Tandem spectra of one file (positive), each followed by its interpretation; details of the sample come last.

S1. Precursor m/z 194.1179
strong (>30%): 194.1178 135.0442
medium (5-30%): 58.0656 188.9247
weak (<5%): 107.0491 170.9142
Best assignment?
[M]+ of C11H16NO2; best candidate, uncertain: (4-carboxyphenyl)methyl-trimethylazanium, C[N+](C)(C)Cc1ccc(C(=O)O)cc1. (p = 0.57). It comes off at 2 s.
Possible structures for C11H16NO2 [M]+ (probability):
- (4-carboxyphenyl)methyl-trimethylazanium, C[N+](C)(C)Cc1ccc(C(=O)O)cc1, p=57%
- (3-carboxyphenyl)methyl-trimethylazanium, C[N+](C)(C)Cc1cccc(C(=O)O)c1, p=6%
- something else, p=37%
Assigned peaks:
- 194.1178 = precursor
- 135.0442 = C8H7O2+ (C3H9N lost)
- 107.0491 = C7H7O+ (C4H9NO lost)
- 58.0656 = C3H8N+

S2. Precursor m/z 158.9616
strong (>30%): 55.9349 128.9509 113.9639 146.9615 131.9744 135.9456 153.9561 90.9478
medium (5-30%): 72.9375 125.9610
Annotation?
Reads as inorganic or metal-containing ion. (p = 0.80). It comes off at 3 s.

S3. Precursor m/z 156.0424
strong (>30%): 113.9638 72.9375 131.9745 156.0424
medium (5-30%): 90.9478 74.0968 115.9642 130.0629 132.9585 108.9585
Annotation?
Reads as inorganic or metal-containing ion. This scan alone may not settle the call. (p = 0.77). It comes off at 3 s.

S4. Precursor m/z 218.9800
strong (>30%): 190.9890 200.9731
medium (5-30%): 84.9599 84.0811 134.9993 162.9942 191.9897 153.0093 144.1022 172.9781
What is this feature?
Unassigned. It comes off at 12 s.

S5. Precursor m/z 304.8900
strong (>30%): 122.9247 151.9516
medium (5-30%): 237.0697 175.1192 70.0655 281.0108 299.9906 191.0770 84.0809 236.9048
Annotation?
Reads as inorganic or metal-containing ion. This scan alone may not settle the call. (p = 0.78). It comes off at 13 s.

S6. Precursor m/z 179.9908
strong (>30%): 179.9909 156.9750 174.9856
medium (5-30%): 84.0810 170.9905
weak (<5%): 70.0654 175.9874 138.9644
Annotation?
Reads as inorganic or metal-containing ion. (p = 0.80). It comes off at 13 s.

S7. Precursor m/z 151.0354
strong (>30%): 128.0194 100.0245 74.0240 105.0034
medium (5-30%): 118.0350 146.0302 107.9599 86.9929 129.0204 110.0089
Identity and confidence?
Probably not a sample metabolite as such: magnesium adduct ion, MgC5H7N2O2+. This scan alone may not settle the call. (p = 0.77). It comes off at 14 s.

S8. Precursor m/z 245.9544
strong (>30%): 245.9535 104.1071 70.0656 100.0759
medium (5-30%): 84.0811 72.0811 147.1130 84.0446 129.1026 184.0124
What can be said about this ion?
Not annotated. It comes off at 14 s.

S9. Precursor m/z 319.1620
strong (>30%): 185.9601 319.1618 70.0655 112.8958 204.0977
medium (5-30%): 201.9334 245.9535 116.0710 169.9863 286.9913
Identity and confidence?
C12H23N4O6+; most likely C12H22N4O6 as [M+H]+. No structure assigned. It comes off at 14 s.

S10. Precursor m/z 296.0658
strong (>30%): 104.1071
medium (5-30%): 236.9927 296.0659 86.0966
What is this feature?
[M+K]+ of C8H20NO6P, probably Glycero-3-phosphocholine, C[N+](C)(C)CCOP(=O)([O-])OCC(O)CO. Class: Glycerophospholipids. (p = 0.87). It comes off at 15 s.
Possible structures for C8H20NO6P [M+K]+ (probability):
- Glycero-3-phosphocholine, C[N+](C)(C)CCOP(=O)([O-])OCC(O)CO, p=87%
- something else, p=13%
Assigned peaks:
- 296.0659 = precursor
- 236.9927 = C5H11KO6P+ (*CCOP(=O)([O-])OCC(O)CO)
- 104.1071 = C5H14NO+ choline
- 86.0966 = C5H12N+

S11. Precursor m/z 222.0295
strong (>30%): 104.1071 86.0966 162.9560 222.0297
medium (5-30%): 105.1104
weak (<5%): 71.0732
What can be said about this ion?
[M+K]+ of C5H14NO4P, probably Phosphocholine, C[N+](C)(C)CCOP(=O)([O-])O. (p = 0.80). It comes off at 15 s.
Possible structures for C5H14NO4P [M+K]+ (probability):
- Phosphocholine, C[N+](C)(C)CCOP(=O)([O-])O, p=80%
- something else, p=20%
Assigned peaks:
- 222.0297 = precursor
- 162.9560 = C2H5KO4P+ (C3H9N lost)
- 104.1071 = C5H14NO+ choline
- 86.0966 = C5H12N+

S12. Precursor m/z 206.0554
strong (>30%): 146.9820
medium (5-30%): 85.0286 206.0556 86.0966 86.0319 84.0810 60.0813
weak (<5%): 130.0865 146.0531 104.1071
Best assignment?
[M+Na]+ of C5H14NO4P; best candidate, uncertain: Phosphocholine, C[N+](C)(C)CCOP(=O)([O-])O. (p = 0.67). It comes off at 16 s.
Possible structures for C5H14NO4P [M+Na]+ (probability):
- Phosphocholine, C[N+](C)(C)CCOP(=O)([O-])O, p=67%
- something else, p=33%
Assigned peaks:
- 206.0556 = precursor
- 146.9820 = C2H5NaO4P+ (C3H9N lost)
- 86.0966 = C5H12N+
- 84.0810 = C5H10N+
- 60.0813 = C3H10N+

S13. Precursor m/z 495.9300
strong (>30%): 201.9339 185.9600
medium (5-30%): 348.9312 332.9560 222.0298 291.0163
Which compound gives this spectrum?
Reads as inorganic or metal-containing ion. (p = 0.80). It comes off at 17 s.

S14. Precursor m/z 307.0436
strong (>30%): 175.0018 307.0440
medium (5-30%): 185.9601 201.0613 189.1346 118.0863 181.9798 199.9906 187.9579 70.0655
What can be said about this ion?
[M+K]+ of C10H12N4O5; best candidate, uncertain: Inosine, O=c1nc[nH]c2c1ncn2C1OC(CO)C(O)C1O. This ion alone may not settle the call. (p = 0.63). It comes off at 17 s.
Assigned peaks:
- 307.0440 = precursor
- 201.0613 = C6H9N4O4+
- 175.0018 = C5H4KN4O+
- 70.0655 = C4H8N+

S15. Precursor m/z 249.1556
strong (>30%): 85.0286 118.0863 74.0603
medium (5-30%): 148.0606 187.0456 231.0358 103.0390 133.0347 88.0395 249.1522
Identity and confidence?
Candidate ion formulas, none certain: C9H21N4O4+ (78% of fragment height). Small ions: 148.0606 C5H10NO4+, 118.0863 C5H12NO2+, 88.0395 C3H6NO2+, 85.0286 C4H5O2+, 74.0603 C3H8NO+. It comes off at 17 s.

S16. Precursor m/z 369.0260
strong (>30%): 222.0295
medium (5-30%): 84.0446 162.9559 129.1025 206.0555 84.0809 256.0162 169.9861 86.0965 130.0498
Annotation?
Small ions: 130.0498 C5H8NO3+, 129.1025 C6H13N2O+, 86.0965 C5H12N+, 84.0809 C5H10N+, 84.0446 C4H6NO+. It comes off at 17 s.

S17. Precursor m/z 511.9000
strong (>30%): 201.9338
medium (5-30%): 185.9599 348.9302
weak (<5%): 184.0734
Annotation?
Reads as inorganic or metal-containing ion. (p = 0.80). It comes off at 17 s.

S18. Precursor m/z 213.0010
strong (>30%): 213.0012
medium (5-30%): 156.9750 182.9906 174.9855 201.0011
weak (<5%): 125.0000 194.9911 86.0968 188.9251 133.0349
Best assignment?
Precursor loses H2O to 194.9911, CH2O to 182.9906, HPO3 to 133.0349. It comes off at 18 s.

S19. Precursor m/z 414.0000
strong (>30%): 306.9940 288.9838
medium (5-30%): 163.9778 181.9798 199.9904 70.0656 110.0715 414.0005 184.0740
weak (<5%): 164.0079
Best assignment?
Small ions: 110.0715 C5H8N3+, 70.0656 C4H8N+. It comes off at 19 s.

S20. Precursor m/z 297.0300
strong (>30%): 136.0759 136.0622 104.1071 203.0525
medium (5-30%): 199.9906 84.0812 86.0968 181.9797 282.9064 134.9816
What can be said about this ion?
Small ions: 86.0968 C5H12N+, 84.0812 C5H10N+. It comes off at 19 s.

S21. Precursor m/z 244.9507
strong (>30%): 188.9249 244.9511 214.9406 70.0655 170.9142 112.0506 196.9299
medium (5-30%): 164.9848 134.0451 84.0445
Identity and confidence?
Reads as inorganic or metal-containing ion. This scan alone may not settle the call. (p = 0.78). It comes off at 20 s.

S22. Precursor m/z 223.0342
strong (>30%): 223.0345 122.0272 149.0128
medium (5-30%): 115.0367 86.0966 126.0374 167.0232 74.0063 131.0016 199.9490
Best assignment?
No confident match or formula. It comes off at 20 s.

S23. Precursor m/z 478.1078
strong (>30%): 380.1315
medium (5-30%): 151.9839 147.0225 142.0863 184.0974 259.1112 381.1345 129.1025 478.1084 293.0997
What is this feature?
Precursor loses H3PO4 to 380.1315. Small ions: 142.0863 C7H12NO2+, 129.1025 C6H13N2O+. It comes off at 22 s.

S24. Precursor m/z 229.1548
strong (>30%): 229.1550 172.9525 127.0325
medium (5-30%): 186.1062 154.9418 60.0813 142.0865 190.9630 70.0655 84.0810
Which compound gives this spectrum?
Ion formula C11H21N2O3+; adduct and structure open. This scan alone may not settle the call. It comes off at 22 s.

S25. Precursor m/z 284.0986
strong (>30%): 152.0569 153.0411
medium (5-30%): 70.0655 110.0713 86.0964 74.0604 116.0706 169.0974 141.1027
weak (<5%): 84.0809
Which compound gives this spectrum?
[M+H]+ of C10H13N5O5; best candidate, uncertain: Guanosine, Nc1nc2c(ncn2C2OC(CO)C(O)C2O)c(=O)[nH]1. (p = 0.66). It comes off at 23 s.
Possible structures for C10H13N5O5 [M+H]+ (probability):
- Guanosine, Nc1nc2c(ncn2C2OC(CO)C(O)C2O)c(=O)[nH]1, p=66%
- something else, p=34%
Assigned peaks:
- 169.0974 = C8H13N2O2+
- 153.0411 = C5H5N4O2+
- 152.0569 = C5H6N5O+
- 141.1027 = C7H13N2O+
- 116.0706 = C5H10NO2+
- 110.0713 = C5H8N3+
- 74.0604 = C3H8NO+
- 70.0655 = C4H8N+

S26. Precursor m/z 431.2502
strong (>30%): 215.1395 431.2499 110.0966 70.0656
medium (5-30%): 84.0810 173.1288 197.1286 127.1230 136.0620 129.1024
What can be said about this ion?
Candidate ion formulas, none certain: C19H35N4O7+ (92% of fragment height). Small ions: 173.1288 C8H17N2O2+, 136.0620 C5H6N5+, 129.1024 C6H13N2O+, 127.1230 C7H15N2+, 110.0966 C7H12N+, 84.0810 C5H10N+, 70.0656 C4H8N+. It comes off at 24 s.

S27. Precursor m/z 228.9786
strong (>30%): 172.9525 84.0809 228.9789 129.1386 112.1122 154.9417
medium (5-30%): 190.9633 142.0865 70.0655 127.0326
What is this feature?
Reads as inorganic or metal-containing ion. This scan alone may not settle the call. (p = 0.78). It comes off at 24 s.

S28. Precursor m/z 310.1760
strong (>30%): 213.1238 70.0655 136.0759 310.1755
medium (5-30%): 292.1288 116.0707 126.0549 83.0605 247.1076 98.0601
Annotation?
[M+H]+ of C15H23N3O4; probably Pro-Pro-Pro, O=C(O)C1CCCN1C(=O)C1CCCN1C(=O)C1CCCN1 or a near isomer. Class: Polypeptides. (p = 0.72). It comes off at 25 s.
Possible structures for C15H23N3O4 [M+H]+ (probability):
- Pro-Pro-Pro, O=C(O)C1CCCN1C(=O)C1CCCN1C(=O)C1CCCN1, p=72%
- something else, p=28%
Assigned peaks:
- 310.1755 = precursor
- 247.1076 = C13H15N2O3+ (C2H9NO lost)
- 213.1238 = C10H17N2O3+ (C5H7NO lost)
- 136.0759 = C8H10NO+
- 126.0549 = C6H8NO2+
- 116.0707 = C5H10NO2+
- 98.0601 = C5H8NO+
- 83.0605 = C4H7N2+
- 70.0655 = C4H8N+

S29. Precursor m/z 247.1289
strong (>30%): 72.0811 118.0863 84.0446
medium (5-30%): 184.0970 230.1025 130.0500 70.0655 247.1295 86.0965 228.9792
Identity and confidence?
[M+H]+ of C10H18N2O5; best candidate, uncertain: gamma-glutamylvaline, CC(C)C(NC(=O)CCC(N)C(=O)O)C(=O)O. Class: Carboxylic acids and derivatives. (p = 0.70). It comes off at 26 s.
Possible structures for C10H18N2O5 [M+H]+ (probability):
- gamma-glutamylvaline, CC(C)C(NC(=O)CCC(N)C(=O)O)C(=O)O, p=70%
- 2-amino-5-[[(1S)-1-carboxybutyl]amino]-5-oxopentanoic acid, CCCC(NC(=O)CCC(N)C(=O)O)C(=O)O, p=4%
- something else, p=26%
Assigned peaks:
- 247.1295 = precursor
- 230.1025 = C10H16NO5+ (NH3 lost)
- 184.0970 = C9H14NO3+ (CH5NO2 lost)
- 130.0500 = C5H8NO3+
- 118.0863 = C5H12NO2+
- 86.0965 = C5H12N+
- 84.0446 = C4H6NO+
- 72.0811 = C4H10N+
- 70.0655 = C4H8N+

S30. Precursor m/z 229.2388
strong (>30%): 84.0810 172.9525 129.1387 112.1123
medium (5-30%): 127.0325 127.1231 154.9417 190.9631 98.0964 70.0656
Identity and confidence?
C12H29N4+; most likely C12H28N4 as [M+H]+. No structure assigned. Class: Organonitrogen compounds. (p = 0.75). It comes off at 26 s.
Possible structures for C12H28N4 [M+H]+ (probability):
- CC=NCCCNCCCCNCCCN, p=10%
- 1,4,8,13-tetrazacyclohexadecane, C1CCNCCCNCCNCCCNC1, p=7%
- something else, p=83%
Assigned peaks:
- 129.1387 = C7H17N2+
- 127.1231 = C7H15N2+
- 112.1123 = C7H14N+
- 98.0964 = C6H12N+
- 84.0810 = C5H10N+
- 70.0656 = C4H8N+

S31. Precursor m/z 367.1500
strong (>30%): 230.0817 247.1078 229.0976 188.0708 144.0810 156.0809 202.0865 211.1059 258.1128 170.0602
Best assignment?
[M+H]+ of C17H22N2O7; probably 1-beta-D-Glucopyranosyl-L-tryptophan, NC(Cc1cn(C2OC(CO)C(O)C(O)C2O)c2ccccc12)C(=O)O or a near isomer. (p = 0.72). It comes off at 26 s.
Possible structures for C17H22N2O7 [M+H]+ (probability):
- Tryptophan 2-C-mannoside, NC(Cc1c(C2OC(CO)C(O)C(O)C2O)[nH]c2ccccc12)C(=O)O, p=30%
- O=C(O)C1Cc2c([nH]c3ccccc23)C(C(O)C(O)C(O)C(O)CO)N1, p=12%
- 1-beta-D-Glucopyranosyl-L-tryptophan, NC(Cc1cn(C2OC(CO)C(O)C(O)C2O)c2ccccc12)C(=O)O, p=10%
- something else, p=48%
Assigned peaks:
- 258.1128 = C15H16NO3+
- 247.1078 = C13H15N2O3+
- 230.0817 = C13H12NO3+
- 229.0976 = C13H13N2O2+
- 202.0865 = C12H12NO2+
- 188.0708 = C11H10NO2+
- 170.0602 = C11H8NO+
- 156.0809 = C11H10N+
- 144.0810 = C10H10N+

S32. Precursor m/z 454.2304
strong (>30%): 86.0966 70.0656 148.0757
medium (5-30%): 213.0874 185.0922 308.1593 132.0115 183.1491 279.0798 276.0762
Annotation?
Best ion formula, uncertain: C20H32N5O7+. This ion alone may not settle the call. (p = 0.66). It comes off at 30 s.
Assigned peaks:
- 213.0874 = C9H13N2O4+
- 185.0922 = C8H13N2O3+
- 183.1491 = C10H19N2O+
- 148.0757 = C9H10NO+
- 86.0966 = C5H12N+
- 70.0656 = C4H8N+

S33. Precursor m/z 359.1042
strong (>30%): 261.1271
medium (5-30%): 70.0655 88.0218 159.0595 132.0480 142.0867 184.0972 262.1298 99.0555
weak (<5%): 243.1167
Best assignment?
[M+H]+ of C11H23N2O7PS, probably Phosphopantetheine, CC(C)(COP(=O)(O)O)C(O)C(=O)NCCC(=O)NCCS. Class: Organic phosphoric acids and derivatives. (p = 0.73). It comes off at 30 s.
Possible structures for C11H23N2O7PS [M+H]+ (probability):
- Phosphopantetheine, CC(C)(COP(=O)(O)O)C(O)C(=O)NCCC(=O)NCCS, p=73%
- 4'-Phosphopantetheine, CC(C)(COO[PH](=O)O)C(O)C(=O)NCCC(=O)NCCS, p=7%
- CC(C)(CO)C(OP(=O)(O)O)C(=O)NCCC(=O)NCCS, p=3%
- something else, p=17%
Assigned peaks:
- 261.1271 = C11H21N2O3S+ (*CC(C)(C)C(O)C(=O)NCCC(=O)NCCS)
- 184.0972 = C9H14NO3+
- 159.0595 = C6H11N2OS+
- 142.0867 = C7H12NO2+
- 132.0480 = C5H10NOS+ (*CCC(=O)NCCS)
- 99.0555 = C4H7N2O+
- 88.0218 = C3H6NS+
- 70.0655 = C4H8N+

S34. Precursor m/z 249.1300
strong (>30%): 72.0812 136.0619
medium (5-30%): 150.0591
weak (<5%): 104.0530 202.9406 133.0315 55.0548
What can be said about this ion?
Not annotated. It comes off at 31 s.

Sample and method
Organism: Mus musculus
Mass spectrometer: Q Exactive
Study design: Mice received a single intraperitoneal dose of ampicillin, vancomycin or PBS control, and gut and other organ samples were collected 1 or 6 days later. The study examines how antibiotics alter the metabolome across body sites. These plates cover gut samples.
Extract: methanol-water (1:1)
Method: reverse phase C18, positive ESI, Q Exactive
Material: ileum
Title: ABX 3D Mouse Plates 1-16
Tags: 3DMouse
MassIVE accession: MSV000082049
